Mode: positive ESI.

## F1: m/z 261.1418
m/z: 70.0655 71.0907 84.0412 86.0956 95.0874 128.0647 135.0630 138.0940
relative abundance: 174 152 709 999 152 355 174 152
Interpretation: Composition C11H21N2O5+; not identified further. A better scan would help confirm this.

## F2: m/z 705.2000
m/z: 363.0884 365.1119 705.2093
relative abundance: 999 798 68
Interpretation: Ion formula probably C31H38NaO17+. A better scan would help confirm this.

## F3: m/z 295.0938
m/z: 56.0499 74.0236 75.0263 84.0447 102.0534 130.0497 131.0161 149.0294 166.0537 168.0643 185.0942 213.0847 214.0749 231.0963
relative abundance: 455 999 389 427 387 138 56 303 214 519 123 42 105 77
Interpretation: Ion formula probably C10H19N2O6S+.
Chance of each structure for C10H18N2O6S [M+H]+: C[S+]([O-])CCC(NC(=O)C(N)CCC(=O)O)C(=O)O: 0.15; gamma-Glutamyl-methionine sulfoxide, C[S+]([O-])CCC(NC(=O)CCC(N)C(=O)O)C(=O)O: 0.12; something else: 0.73
Fragment ions: 56.0499: C3H6N+; 74.0236: C2H4NO2+; 84.0447: C4H6NO+; 102.0534: C4H8NO2+ loss of C6H11NO4S; 130.0497: C5H8NO3+ loss of C5H11NO3S; 131.0161: C5H7O2S+ loss of C5H12N2O4; 166.0537: C5H12NO3S+ loss of C5H7NO3; 168.0643: C8H10NO3+ loss of C2H9NO3S; 213.0847: C9H13N2O4+ loss of CH6O2S; 214.0749: C6H16NO5S+ loss of C4H3NO; 231.0963: C9H15N2O5+ loss of CH4OS

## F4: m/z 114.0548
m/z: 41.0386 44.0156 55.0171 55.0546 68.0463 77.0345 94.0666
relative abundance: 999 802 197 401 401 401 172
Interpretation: Composition C5H8NO2+; not identified further. Possibly formed in the source.

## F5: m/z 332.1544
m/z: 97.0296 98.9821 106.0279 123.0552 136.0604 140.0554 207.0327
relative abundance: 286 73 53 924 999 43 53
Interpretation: Tentatively Pro-Pro-Pro, O=C(O)C1CCCN1C(=O)C1CCCN1C(=O)C1CCCN1 or a related isomer (C15H23N3O4, [M+Na]+). Likely class: Polypeptides. This ion alone may not settle the call.
Fragment ions: 97.0296: C5H5O2+; 123.0552: C6H7N2O+; 136.0604: C4H10NO4+ loss of C11H13N2Na

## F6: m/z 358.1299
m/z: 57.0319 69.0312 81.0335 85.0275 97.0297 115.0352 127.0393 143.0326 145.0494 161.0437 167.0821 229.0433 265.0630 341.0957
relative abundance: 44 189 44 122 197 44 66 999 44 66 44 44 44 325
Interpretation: Likely formula C12H20O11 ([M+NH4]+, ion C12H24NO11+).
Fragment ions: 57.0319: C3H5O+; 81.0335: C5H5O+; 85.0275: C4H5O2+; 97.0297: C5H5O2+; 127.0393: C6H7O3+; 143.0326: C6H7O4+; 145.0494: C6H9O4+; 161.0437: C6H9O5+ loss of C6H15NO6

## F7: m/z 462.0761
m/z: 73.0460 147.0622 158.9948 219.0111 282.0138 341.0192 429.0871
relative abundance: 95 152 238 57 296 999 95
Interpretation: Likely siloxane background ion.

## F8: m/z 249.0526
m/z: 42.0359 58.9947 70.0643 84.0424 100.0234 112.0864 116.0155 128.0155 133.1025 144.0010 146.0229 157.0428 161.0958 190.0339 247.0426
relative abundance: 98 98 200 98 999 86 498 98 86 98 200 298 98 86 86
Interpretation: Likely formula C8H12N2O5S ([M+H]+, ion C8H13N2O5S+). Likely class: Carboxylic acids and derivatives. A better scan would help confirm this.
Chance of each structure for C8H12N2O5S [M+H]+: CC1(C(=O)O)NC(C(=O)NCC(=O)O)CS1 (in silico): 0.16; O=C(O)CNC(=O)C1CSCC(C(=O)O)N1 (in silico): 0.03; something else: 0.81
Fragment ions: 58.9947: C2H3S+ loss of C6H10N2O5; 70.0643: C4H8N+ loss of C4H5NO5S; 84.0424: C4H6NO+ loss of C4H7NO4S; 116.0155: C4H6NOS+ loss of C4H7NO4; 128.0155: C5H6NOS+ loss of C3H7NO4; 157.0428: C6H9N2OS+ loss of C2H4O4
